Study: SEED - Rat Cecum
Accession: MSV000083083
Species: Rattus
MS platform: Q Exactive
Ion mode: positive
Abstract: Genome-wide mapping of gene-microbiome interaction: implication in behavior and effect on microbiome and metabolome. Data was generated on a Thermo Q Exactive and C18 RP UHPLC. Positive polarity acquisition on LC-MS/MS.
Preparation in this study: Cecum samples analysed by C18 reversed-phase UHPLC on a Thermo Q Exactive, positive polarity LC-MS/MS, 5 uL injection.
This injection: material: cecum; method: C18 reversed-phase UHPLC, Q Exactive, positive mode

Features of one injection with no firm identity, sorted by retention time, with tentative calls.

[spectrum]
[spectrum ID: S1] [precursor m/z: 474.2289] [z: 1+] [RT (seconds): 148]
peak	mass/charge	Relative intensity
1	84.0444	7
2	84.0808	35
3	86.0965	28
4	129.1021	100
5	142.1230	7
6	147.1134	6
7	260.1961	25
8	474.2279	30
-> Small ions: 142.1230 C8H16NO+, 129.1021 C6H13N2O+, 86.0965 C5H12N+, 84.0808 C5H10N+, 84.0444 C4H6NO+.

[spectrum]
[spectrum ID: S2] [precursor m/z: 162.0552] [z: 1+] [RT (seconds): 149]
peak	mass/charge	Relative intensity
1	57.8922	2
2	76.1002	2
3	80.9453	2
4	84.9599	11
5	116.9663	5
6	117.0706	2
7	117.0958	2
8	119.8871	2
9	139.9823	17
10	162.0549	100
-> Ion formula probably C9H8NO2+. This scan alone may not settle the call.

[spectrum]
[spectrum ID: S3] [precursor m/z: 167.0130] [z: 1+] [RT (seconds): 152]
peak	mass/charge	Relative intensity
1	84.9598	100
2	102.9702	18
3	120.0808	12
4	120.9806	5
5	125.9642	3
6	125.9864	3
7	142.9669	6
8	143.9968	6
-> Reads as calcium adduct ion (CaC5H7N2O2+).
